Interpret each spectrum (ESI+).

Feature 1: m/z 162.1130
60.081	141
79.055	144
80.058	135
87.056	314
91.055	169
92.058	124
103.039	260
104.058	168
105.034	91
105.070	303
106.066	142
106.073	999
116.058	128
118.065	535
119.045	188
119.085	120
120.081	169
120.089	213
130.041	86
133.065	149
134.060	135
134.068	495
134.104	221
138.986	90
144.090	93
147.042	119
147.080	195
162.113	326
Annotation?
Ion formula probably C7H16NO3+. This scan alone may not settle the call. Some main peaks are unassigned, so the spectrum may be mixed. Retention time: 3.8 min.

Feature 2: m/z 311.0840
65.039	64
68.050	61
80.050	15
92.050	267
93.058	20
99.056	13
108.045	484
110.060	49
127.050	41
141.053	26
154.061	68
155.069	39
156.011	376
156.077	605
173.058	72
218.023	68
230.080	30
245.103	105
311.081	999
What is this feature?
[M+H]+ of C12H14N4O4S; probably Sulfadimethoxine, COc1cc(NS(=O)(=O)c2ccc(N)cc2)nc(OC)n1 or a near isomer. Confidence 0.78. Retention time: 3.8 min.
Assigned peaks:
  m/z 65.039 C5H5+
  m/z 68.050 C4H6N+
  m/z 92.050 C6H6N+
  m/z 108.045 C6H6NO+
  m/z 110.060 C6H8NO+
  m/z 127.050 C5H7N2O2+
  m/z 154.061 C6H8N3O2+
  m/z 156.011 C6H6NO2S+
  m/z 156.077 C6H10N3O2+
  m/z 173.058 C9H7N3O+•
  m/z 218.023 C6H8N3O4S+ loss of C6H7N
  m/z 245.103 C12H13N4O2+ loss of H2O2S
  m/z 311.081 C12H15N4O4S+ (precursor)
Possible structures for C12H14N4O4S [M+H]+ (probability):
  Sulfadimethoxine, COc1cc(NS(=O)(=O)c2ccc(N)cc2)nc(OC)n1, p=37%
  Sulfadoxine, COc1ncnc(NS(=O)(=O)c2ccc(N)cc2)c1OC, p=11%
  sulphamoprine, COc1cc(OC)nc(NS(=O)(=O)c2ccc(N)cc2)n1, p=4%
  not listed, p=48%

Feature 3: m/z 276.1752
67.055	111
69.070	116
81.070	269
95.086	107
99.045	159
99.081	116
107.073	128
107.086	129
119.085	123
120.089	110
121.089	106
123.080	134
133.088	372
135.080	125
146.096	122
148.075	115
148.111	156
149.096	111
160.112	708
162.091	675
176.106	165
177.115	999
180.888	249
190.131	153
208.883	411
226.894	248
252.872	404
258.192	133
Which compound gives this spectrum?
Small ions: 119.085 C9H11+, 95.086 C7H11+, 81.070 C6H9+, 69.070 C5H9+, 67.055 C5H7+. Retention time: 3.8 min.

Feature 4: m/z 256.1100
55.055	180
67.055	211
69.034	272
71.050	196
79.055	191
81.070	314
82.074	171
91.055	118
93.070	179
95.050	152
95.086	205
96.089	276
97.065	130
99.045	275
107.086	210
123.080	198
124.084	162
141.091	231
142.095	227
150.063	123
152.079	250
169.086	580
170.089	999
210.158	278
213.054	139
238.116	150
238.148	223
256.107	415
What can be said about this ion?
Small ions: 107.086 C8H11+, 97.065 C6H9O+, 95.086 C7H11+, 93.070 C7H9+, 91.055 C7H7+, 81.070 C6H9+, 79.055 C6H7+, 71.050 C4H7O+, 69.034 C4H5O+, 67.055 C5H7+, 55.055 C4H7+. Retention time: 3.8 min.

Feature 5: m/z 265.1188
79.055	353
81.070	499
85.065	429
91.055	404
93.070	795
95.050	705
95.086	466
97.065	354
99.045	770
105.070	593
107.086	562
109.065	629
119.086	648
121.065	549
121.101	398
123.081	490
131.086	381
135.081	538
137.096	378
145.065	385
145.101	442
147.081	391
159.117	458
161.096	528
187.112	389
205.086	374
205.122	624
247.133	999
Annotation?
Composition C13H17N2O4+; not identified further. Class: Carboxylic acids and derivatives. This scan alone may not settle the call. Confidence 0.98. Retention time: 3.8 min.
Assigned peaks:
  m/z 79.055 C6H7+
  m/z 81.070 C6H9+
  m/z 85.065 C5H9O+
  m/z 91.055 C7H7+
  m/z 93.070 C7H9+
  m/z 95.050 C6H7O+
  m/z 95.086 C7H11+
  m/z 97.065 C6H9O+
  m/z 99.045 C5H7O2+
  m/z 105.070 C8H9+
  m/z 107.086 C8H11+
  m/z 109.065 C7H9O+
  m/z 119.086 C9H11+
  m/z 121.065 C8H9O+
  m/z 123.081 C8H11O+
  m/z 131.086 C10H11+
  m/z 135.081 C9H11O+
  m/z 137.096 C9H13O+
  m/z 145.065 C10H9O+
  m/z 145.101 C11H13+
  m/z 147.081 C10H11O+
  m/z 159.117 C12H15+
  m/z 161.096 C11H13O+
  m/z 205.086 C12H13O3+ loss of CH4N2O

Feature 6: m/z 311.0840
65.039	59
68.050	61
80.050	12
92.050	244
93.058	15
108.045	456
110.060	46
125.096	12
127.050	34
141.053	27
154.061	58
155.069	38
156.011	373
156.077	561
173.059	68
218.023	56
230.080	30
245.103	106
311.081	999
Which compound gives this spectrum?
[M+H]+ of C12H14N4O4S; probably Sulfadimethoxine, COc1cc(NS(=O)(=O)c2ccc(N)cc2)nc(OC)n1 or a near isomer. Confidence 0.78. Retention time: 3.8 min.
Assigned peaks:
  m/z 65.039 C5H5+
  m/z 68.050 C4H6N+
  m/z 92.050 C6H6N+
  m/z 108.045 C6H6NO+
  m/z 110.060 C6H8NO+
  m/z 127.050 C5H7N2O2+
  m/z 154.061 C6H8N3O2+
  m/z 156.011 C6H6NO2S+
  m/z 156.077 C6H10N3O2+
  m/z 173.059 C9H7N3O+•
  m/z 218.023 C6H8N3O4S+ loss of C6H7N
  m/z 245.103 C12H13N4O2+ loss of H2O2S
  m/z 311.081 C12H15N4O4S+ (precursor)
Possible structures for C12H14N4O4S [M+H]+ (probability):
  Sulfadimethoxine, COc1cc(NS(=O)(=O)c2ccc(N)cc2)nc(OC)n1, p=37%
  Sulfadoxine, COc1ncnc(NS(=O)(=O)c2ccc(N)cc2)c1OC, p=11%
  sulphamoprine, COc1cc(OC)nc(NS(=O)(=O)c2ccc(N)cc2)n1, p=4%
  not listed, p=48%

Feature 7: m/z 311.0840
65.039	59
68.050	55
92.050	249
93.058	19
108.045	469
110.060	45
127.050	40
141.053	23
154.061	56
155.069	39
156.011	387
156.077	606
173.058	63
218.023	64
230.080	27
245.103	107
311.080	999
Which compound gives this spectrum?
[M+H]+ of C12H14N4O4S; probably Sulfadimethoxine, COc1cc(NS(=O)(=O)c2ccc(N)cc2)nc(OC)n1 or a near isomer. Confidence 0.78. Retention time: 3.8 min.
Assigned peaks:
  m/z 65.039 C5H5+
  m/z 68.050 C4H6N+
  m/z 92.050 C6H6N+
  m/z 108.045 C6H6NO+
  m/z 110.060 C6H8NO+
  m/z 127.050 C5H7N2O2+
  m/z 154.061 C6H8N3O2+
  m/z 156.011 C6H6NO2S+
  m/z 156.077 C6H10N3O2+
  m/z 173.058 C9H7N3O+•
  m/z 218.023 C6H8N3O4S+ loss of C6H7N
  m/z 245.103 C12H13N4O2+ loss of H2O2S
  m/z 311.080 C12H15N4O4S+ (precursor)
Possible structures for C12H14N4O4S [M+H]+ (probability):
  Sulfadimethoxine, COc1cc(NS(=O)(=O)c2ccc(N)cc2)nc(OC)n1, p=37%
  Sulfadoxine, COc1ncnc(NS(=O)(=O)c2ccc(N)cc2)c1OC, p=11%
  sulphamoprine, COc1cc(OC)nc(NS(=O)(=O)c2ccc(N)cc2)n1, p=4%
  not listed, p=48%

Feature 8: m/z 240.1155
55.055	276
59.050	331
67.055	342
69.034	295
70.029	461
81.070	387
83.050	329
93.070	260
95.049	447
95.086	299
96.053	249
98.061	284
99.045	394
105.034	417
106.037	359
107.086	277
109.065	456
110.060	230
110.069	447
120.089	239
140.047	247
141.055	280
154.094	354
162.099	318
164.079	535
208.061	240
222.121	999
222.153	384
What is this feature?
Small ions: 107.086 C8H11+, 95.086 C7H11+, 93.070 C7H9+, 81.070 C6H9+, 70.029 C3H4NO+, 69.034 C4H5O+, 67.055 C5H7+, 59.050 C3H7O+, 55.055 C4H7+. Retention time: 3.8 min.

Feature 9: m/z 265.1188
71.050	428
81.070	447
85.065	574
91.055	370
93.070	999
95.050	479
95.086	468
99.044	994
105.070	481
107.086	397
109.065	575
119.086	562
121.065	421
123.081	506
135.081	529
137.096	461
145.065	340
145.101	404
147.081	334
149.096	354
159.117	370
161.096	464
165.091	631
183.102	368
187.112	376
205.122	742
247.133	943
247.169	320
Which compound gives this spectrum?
Likely Phenylacetylglutamine, NC(=O)CCC(NC(=O)Cc1ccccc1)C(=O)O (C13H16N2O4, [M+H]+). Class: Carboxylic acids and derivatives. This scan alone may not settle the call. Confidence 0.75. Retention time: 3.8 min.
Assigned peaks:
  m/z 71.050 C4H7O+
  m/z 81.070 C6H9+
  m/z 85.065 C5H9O+
  m/z 91.055 C7H7+ benzyl/tropylium
  m/z 93.070 C7H9+ (piece *Cc1ccccc1)
  m/z 95.050 C6H7O+
  m/z 95.086 C7H11+
  m/z 99.044 C5H7O2+
  m/z 105.070 C8H9+
  m/z 107.086 C8H11+
  m/z 109.065 C7H9O+
  m/z 119.086 C9H11+
  m/z 121.065 C8H9O+ (piece *C(=O)Cc1ccccc1)
  m/z 123.081 C8H11O+
  m/z 135.081 C9H11O+
  m/z 137.096 C9H13O+
  m/z 145.065 C10H9O+
  m/z 145.101 C11H13+
  m/z 147.081 C10H11O+
  m/z 149.096 C10H13O+
  m/z 159.117 C12H15+
  m/z 161.096 C11H13O+
  m/z 165.091 C10H13O2+
  m/z 183.102 C10H15O3+ loss of C3H2N2O
Possible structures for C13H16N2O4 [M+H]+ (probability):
  Phenylacetylglutamine, NC(=O)CCC(NC(=O)Cc1ccccc1)C(=O)O, p=75%
  not listed, p=25%

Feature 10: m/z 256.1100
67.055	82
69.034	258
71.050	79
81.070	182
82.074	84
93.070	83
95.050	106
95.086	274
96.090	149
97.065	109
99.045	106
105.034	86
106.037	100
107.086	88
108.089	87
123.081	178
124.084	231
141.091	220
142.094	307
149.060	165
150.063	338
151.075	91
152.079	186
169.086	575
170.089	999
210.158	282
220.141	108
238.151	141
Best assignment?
Small ions: 107.086 C8H11+, 97.065 C6H9O+, 95.086 C7H11+, 95.050 C6H7O+, 93.070 C7H9+, 81.070 C6H9+, 71.050 C4H7O+, 69.034 C4H5O+, 67.055 C5H7+. Retention time: 3.8 min.

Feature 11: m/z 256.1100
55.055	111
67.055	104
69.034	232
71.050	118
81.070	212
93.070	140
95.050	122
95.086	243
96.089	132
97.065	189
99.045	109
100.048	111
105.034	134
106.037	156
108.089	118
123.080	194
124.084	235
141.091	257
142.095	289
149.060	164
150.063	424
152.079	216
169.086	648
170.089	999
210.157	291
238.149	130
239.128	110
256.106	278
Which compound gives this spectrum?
Small ions: 99.045 C5H7O2+, 97.065 C6H9O+, 95.086 C7H11+, 95.050 C6H7O+, 93.070 C7H9+, 81.070 C6H9+, 71.050 C4H7O+, 69.034 C4H5O+, 67.055 C5H7+, 55.055 C4H7+. Retention time: 3.8 min.

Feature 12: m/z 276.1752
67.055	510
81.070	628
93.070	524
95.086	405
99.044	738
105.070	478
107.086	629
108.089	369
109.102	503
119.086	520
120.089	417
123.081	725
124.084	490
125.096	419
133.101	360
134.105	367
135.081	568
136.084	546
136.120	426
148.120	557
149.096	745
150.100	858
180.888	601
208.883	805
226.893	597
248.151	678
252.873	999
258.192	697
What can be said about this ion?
Ion formula probably C20H22N+. This spectrum alone may not be enough to confirm it. Some main peaks are unassigned, so the spectrum may be mixed. Retention time: 3.8 min.

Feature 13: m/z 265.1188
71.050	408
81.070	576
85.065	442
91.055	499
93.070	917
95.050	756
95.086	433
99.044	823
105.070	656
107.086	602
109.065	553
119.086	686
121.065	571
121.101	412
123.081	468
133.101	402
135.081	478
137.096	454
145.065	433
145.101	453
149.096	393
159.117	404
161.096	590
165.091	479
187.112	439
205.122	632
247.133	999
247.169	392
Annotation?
Composition C13H17N2O4+; not identified further. Class: Carboxylic acids and derivatives. This scan alone may not settle the call. Confidence 0.98. Retention time: 3.8 min.
Assigned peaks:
  m/z 71.050 C4H7O+
  m/z 81.070 C6H9+
  m/z 85.065 C5H9O+
  m/z 91.055 C7H7+
  m/z 93.070 C7H9+
  m/z 95.050 C6H7O+
  m/z 95.086 C7H11+
  m/z 99.044 C5H7O2+
  m/z 105.070 C8H9+
  m/z 107.086 C8H11+
  m/z 109.065 C7H9O+
  m/z 119.086 C9H11+
  m/z 121.065 C8H9O+
  m/z 123.081 C8H11O+
  m/z 133.101 C10H13+
  m/z 135.081 C9H11O+
  m/z 137.096 C9H13O+
  m/z 145.065 C10H9O+
  m/z 145.101 C11H13+
  m/z 149.096 C10H13O+
  m/z 159.117 C12H15+
  m/z 161.096 C11H13O+
  m/z 165.091 C10H13O2+

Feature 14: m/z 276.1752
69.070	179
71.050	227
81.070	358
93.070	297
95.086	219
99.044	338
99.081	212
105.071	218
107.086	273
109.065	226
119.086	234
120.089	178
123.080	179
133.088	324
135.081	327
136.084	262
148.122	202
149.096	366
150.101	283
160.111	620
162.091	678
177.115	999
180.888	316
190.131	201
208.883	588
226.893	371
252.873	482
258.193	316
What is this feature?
Ion formula probably C20H22N+. This spectrum alone may not be enough to confirm it. Retention time: 3.8 min.

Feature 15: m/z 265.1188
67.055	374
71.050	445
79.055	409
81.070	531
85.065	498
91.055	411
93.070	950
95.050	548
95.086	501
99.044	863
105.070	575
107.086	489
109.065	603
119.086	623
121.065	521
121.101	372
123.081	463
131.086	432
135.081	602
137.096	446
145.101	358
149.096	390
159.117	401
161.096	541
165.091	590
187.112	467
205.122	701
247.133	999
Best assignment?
Composition C13H17N2O4+; not identified further. Class: Carboxylic acids and derivatives. This scan alone may not settle the call. Confidence 0.98. Retention time: 3.8 min.
Assigned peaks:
  m/z 67.055 C5H7+
  m/z 71.050 C4H7O+
  m/z 79.055 C6H7+
  m/z 81.070 C6H9+
  m/z 85.065 C5H9O+
  m/z 91.055 C7H7+
  m/z 93.070 C7H9+
  m/z 95.050 C6H7O+
  m/z 95.086 C7H11+
  m/z 99.044 C5H7O2+
  m/z 105.070 C8H9+
  m/z 107.086 C8H11+
  m/z 109.065 C7H9O+
  m/z 119.086 C9H11+
  m/z 121.065 C8H9O+
  m/z 123.081 C8H11O+
  m/z 131.086 C10H11+
  m/z 135.081 C9H11O+
  m/z 137.096 C9H13O+
  m/z 145.101 C11H13+
  m/z 149.096 C10H13O+
  m/z 159.117 C12H15+
  m/z 161.096 C11H13O+
  m/z 165.091 C10H13O2+

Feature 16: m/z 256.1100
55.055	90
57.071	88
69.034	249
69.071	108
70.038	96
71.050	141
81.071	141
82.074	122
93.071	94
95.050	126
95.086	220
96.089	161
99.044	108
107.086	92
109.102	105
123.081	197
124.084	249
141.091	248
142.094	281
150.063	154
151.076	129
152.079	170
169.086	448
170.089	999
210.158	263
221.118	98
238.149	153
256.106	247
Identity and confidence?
Small ions: 109.102 C8H13+, 107.086 C8H11+, 95.086 C7H11+, 93.071 C7H9+, 81.071 C6H9+, 71.050 C4H7O+, 69.071 C5H9+, 57.071 C4H9+, 55.055 C4H7+. Retention time: 3.8 min.

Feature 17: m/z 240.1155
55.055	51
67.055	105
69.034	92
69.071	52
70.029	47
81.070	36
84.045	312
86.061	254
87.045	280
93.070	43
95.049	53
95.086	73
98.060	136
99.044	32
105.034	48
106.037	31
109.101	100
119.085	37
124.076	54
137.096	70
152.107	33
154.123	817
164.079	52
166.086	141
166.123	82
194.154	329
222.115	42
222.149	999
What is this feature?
Small ions: 109.101 C8H13+, 95.086 C7H11+, 86.061 C4H8NO+, 84.045 C4H6NO+, 69.071 C5H9+, 69.034 C4H5O+, 67.055 C5H7+, 55.055 C4H7+. Retention time: 3.8 min.

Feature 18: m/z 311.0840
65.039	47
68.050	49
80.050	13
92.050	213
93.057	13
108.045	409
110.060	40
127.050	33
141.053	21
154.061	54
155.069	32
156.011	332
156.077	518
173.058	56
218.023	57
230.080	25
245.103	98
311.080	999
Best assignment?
[M+H]+ of C12H14N4O4S; probably Sulfadimethoxine, COc1cc(NS(=O)(=O)c2ccc(N)cc2)nc(OC)n1 or a near isomer. Confidence 0.78. Retention time: 3.8 min.
Assigned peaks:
  m/z 65.039 C5H5+
  m/z 68.050 C4H6N+
  m/z 92.050 C6H6N+
  m/z 108.045 C6H6NO+
  m/z 110.060 C6H8NO+
  m/z 127.050 C5H7N2O2+
  m/z 154.061 C6H8N3O2+
  m/z 156.011 C6H6NO2S+
  m/z 156.077 C6H10N3O2+
  m/z 173.058 C9H7N3O+•
  m/z 218.023 C6H8N3O4S+ loss of C6H7N
  m/z 245.103 C12H13N4O2+ loss of H2O2S
  m/z 311.080 C12H15N4O4S+ (precursor)
Possible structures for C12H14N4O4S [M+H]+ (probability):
  Sulfadimethoxine, COc1cc(NS(=O)(=O)c2ccc(N)cc2)nc(OC)n1, p=37%
  Sulfadoxine, COc1ncnc(NS(=O)(=O)c2ccc(N)cc2)c1OC, p=11%
  sulphamoprine, COc1cc(OC)nc(NS(=O)(=O)c2ccc(N)cc2)n1, p=4%
  not listed, p=48%

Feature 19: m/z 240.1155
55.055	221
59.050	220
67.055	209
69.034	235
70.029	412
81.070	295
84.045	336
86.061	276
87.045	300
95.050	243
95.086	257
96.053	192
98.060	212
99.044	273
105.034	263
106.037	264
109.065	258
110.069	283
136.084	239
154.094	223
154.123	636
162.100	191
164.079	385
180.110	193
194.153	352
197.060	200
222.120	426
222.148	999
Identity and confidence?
Small ions: 95.086 C7H11+, 95.050 C6H7O+, 86.061 C4H8NO+, 84.045 C4H6NO+, 81.070 C6H9+, 70.029 C3H4NO+, 69.034 C4H5O+, 67.055 C5H7+, 59.050 C3H7O+, 55.055 C4H7+. Retention time: 3.8 min.

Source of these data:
Source given for the study: chemicals
MS platform: Q Exactive Plus
Study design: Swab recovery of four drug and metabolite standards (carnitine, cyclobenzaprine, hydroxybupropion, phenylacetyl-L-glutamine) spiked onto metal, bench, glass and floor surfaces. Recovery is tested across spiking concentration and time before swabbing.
Run details: material: hydroxybupropion; time: 45 min; setting: Metal surface; dose: 0.05 uM
Study: Swabbing Project Massive Documents data
Repository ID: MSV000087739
